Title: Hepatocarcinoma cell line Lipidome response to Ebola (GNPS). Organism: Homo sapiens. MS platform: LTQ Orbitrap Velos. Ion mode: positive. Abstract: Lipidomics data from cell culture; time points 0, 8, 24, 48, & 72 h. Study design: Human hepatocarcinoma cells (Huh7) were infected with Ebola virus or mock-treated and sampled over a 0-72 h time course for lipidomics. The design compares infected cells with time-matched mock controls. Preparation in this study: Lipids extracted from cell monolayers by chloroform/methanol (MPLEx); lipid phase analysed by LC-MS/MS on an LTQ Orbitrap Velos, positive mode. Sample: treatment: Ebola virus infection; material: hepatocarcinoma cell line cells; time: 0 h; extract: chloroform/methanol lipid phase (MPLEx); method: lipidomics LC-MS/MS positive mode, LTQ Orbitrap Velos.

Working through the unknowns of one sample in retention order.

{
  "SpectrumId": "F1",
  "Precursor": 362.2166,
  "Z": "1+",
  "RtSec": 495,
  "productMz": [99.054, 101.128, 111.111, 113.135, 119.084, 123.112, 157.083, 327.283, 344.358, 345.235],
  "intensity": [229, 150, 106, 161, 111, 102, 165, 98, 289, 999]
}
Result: Ion formula C17H32NO7+; adduct and structure open. A better scan would help confirm this. Much of the strong signal is not assigned to this ion.

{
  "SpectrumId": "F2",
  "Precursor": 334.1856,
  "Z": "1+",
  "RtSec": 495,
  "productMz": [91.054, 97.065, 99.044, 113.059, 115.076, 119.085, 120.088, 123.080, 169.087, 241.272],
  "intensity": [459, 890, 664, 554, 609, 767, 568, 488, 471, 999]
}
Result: Tentative composition C15H28NO7+. This spectrum alone may not be enough to confirm it.
Peak assignments: m/z 91.054 C7H7+ | m/z 97.065 C6H9O+ | m/z 99.044 C5H7O2+ | m/z 113.059 C6H9O2+ | m/z 115.076 C6H11O2+ | m/z 119.085 C9H11+ | m/z 123.080 C8H11O+ | m/z 169.087 C9H13O3+

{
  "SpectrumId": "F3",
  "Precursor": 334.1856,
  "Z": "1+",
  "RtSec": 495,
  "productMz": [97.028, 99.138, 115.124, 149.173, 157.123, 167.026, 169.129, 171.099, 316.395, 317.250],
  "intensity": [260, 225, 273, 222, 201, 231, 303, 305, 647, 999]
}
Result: Small ions: 157.123 C9H17O2+, 97.028 C5H5O2+.

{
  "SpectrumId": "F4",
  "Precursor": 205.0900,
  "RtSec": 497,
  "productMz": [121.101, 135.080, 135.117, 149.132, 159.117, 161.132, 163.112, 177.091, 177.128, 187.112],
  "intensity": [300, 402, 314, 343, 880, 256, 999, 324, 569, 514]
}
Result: Unknown.

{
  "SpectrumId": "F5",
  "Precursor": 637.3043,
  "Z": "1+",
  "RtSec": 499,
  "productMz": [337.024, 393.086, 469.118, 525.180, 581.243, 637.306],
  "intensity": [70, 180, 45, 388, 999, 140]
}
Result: Tentative composition C33H51O8P2+. This ion alone may not settle the call.
Peak assignments: m/z 337.024 C11H15O8P2+ | m/z 393.086 C15H23O8P2+ | m/z 469.118 C21H27O8P2+ | m/z 525.180 C25H35O8P2+ | m/z 581.243 C29H43O8P2+ loss of C4H8 | m/z 637.306 C33H51O8P2+ (precursor)

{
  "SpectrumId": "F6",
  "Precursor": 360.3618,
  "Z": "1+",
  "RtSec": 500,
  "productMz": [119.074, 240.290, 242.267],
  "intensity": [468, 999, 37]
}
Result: Tentative composition C25H46N+. A better scan would help confirm this. Much of the strong signal is not assigned to this ion.

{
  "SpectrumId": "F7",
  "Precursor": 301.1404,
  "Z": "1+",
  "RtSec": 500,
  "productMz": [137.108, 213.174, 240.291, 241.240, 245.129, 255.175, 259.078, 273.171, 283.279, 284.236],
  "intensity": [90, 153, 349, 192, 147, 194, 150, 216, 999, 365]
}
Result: Ion formula C16H22NaO4+; adduct and structure open. This ion alone may not settle the call. Much of the strong signal is not assigned to this ion.

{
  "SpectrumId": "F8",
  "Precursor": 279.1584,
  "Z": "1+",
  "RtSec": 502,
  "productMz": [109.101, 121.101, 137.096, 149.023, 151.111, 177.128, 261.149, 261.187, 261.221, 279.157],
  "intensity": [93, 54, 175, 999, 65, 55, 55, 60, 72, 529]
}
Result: C16H23O4+; most likely C16H22O4 as [M+H]+. No structure assigned. Class: Benzene and substituted derivatives.
Candidates for C16H22O4 [M+H]+, with the chance of each: Dibutyl phthalate, CCCCOC(=O)c1ccccc1C(=O)OCCCC, p=0.18 | Diisobutyl phthalate, CC(C)COC(=O)c1ccccc1C(=O)OCC(C)C, p=0.05 | Octyl hydrogen phthalate, CCCCCCCCOC(=O)c1ccccc1C(=O)O, p=0.03 | not listed, p=0.74
Peak assignments: m/z 109.101 C8H13+ | m/z 121.101 C9H13+ | m/z 137.096 C9H13O+ | m/z 149.023 C8H5O3+ | m/z 151.111 C10H15O+ | m/z 261.149 C16H21O3+ loss of H2O | m/z 279.157 C16H23O4+ (precursor)
